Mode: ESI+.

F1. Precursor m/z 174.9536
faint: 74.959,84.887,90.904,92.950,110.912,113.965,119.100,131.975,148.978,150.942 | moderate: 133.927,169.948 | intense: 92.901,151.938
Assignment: Likely inorganic or metal-containing ion. (p = 0.80). RT 14.4 min.

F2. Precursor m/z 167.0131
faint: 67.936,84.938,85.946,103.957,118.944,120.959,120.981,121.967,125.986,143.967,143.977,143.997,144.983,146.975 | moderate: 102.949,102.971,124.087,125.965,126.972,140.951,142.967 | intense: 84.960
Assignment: Likely inorganic or metal-containing ion. (p = 0.80). RT 14.4 min.

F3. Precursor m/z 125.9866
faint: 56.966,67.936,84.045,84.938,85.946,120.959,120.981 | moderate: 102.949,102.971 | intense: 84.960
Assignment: Likely inorganic or metal-containing ion. (p = 0.80). RT 14.5 min.

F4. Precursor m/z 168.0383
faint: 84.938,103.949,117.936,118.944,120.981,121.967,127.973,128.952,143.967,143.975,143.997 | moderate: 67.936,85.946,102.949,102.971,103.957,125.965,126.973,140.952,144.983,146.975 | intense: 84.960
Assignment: Likely inorganic or metal-containing ion. (p = 0.80). RT 14.5 min.

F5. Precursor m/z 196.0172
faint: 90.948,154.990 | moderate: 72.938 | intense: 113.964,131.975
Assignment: Likely inorganic or metal-containing ion. (p = 0.80). RT 14.5 min.

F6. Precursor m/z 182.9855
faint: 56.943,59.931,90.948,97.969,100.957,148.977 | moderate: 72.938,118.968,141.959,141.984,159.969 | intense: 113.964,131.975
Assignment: Likely inorganic or metal-containing ion. (p = 0.80). RT 14.5 min.

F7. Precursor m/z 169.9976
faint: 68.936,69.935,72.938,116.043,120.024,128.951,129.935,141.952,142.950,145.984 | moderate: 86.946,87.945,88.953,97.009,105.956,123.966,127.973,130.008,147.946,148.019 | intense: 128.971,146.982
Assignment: Likely inorganic or metal-containing ion. (p = 0.80). RT 14.5 min.

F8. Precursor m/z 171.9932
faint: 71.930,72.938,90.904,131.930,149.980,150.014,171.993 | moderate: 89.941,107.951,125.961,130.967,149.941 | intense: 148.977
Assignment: Likely inorganic or metal-containing ion. (p = 0.80). RT 14.5 min.

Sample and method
Mass spectrometer: Q Exactive
This injection: method: C18 RP UHPLC, Q Exactive, positive mode; run type: blank
Dataset: Lab Serum Samples 11122019
